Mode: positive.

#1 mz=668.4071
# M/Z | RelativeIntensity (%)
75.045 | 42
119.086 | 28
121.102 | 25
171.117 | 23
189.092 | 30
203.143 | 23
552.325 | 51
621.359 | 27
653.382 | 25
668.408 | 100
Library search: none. No confident formula. Low-mass fragments fit 171.117 C13H15+, 119.086 C9H11+. tR 762 s.

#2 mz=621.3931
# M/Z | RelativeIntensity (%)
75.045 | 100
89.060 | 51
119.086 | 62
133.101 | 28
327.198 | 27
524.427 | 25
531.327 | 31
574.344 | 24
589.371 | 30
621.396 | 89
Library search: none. No confident formula. Low-mass fragments fit 119.086 C9H11+, 89.060 C4H9O2+. Possible markers: 89.060 (polyethylene glycol unit). tR 763 s.

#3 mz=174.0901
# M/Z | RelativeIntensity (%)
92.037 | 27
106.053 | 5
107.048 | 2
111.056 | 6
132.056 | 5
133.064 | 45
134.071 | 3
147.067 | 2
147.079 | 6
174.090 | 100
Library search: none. No confident formula. Losses from the precursor: HCN to 147.079. Low-mass fragments fit 134.071 C7H8N3+, 132.056 C7H6N3+. tR 764 s.

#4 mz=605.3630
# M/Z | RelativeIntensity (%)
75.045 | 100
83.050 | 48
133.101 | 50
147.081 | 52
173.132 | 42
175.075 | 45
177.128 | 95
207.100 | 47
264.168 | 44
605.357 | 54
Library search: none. No confident formula. Low-mass fragments fit 173.132 C13H17+. tR 764 s.

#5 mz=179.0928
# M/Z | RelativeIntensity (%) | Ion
95.061 | 26 | C5H7N2+
97.076 | 9 | C5H9N2+
110.072 | 6 | C5H8N3+
120.056 | 6 | C6H6N3+
121.076 | 6 | C7H9N2+
136.087 | 10 | C7H10N3+
137.082 | 100 | C6H9N4+
138.103 | 16 | 
162.102 | 12 | 
179.093 | 22 | C8H11N4O+ precursor
Likely formula C8H10N4O ([M+H]+, ion C8H11N4O+). tR 764 s.

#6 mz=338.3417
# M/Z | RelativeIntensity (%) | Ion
81.070 | 31 | C6H9+
83.086 | 51 | C6H11+
95.086 | 34 | C7H11+
97.102 | 52 | C7H13+
109.102 | 24 | C8H13+
111.117 | 27 | C8H15+
135.117 | 26 | C10H15+
303.305 | 33 | C22H39+
321.315 | 42 | C22H41O+
338.342 | 100 | C22H44NO+ precursor
Likely formula C22H43NO ([M+H]+, ion C22H44NO+). Likely class: Fatty Acyls. tR 765 s.

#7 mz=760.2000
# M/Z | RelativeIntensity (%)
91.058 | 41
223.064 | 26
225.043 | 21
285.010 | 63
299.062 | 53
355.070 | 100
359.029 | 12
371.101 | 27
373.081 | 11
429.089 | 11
Likely siloxane background ion. tR 766 s.

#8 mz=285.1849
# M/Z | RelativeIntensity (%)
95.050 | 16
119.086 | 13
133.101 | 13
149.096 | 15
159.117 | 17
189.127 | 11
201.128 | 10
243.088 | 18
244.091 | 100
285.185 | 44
Composition C19H25O2+; not identified further. tR 767 s.

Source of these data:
Study organism: Bacillariophyta
MS platform: Q Exactive
Preparation in this study: Culture extracts concentrated by PPL solid-phase extraction; analysed on a Q Exactive LC-MS.
Run details: extract: PPL solid-phase extraction
Title: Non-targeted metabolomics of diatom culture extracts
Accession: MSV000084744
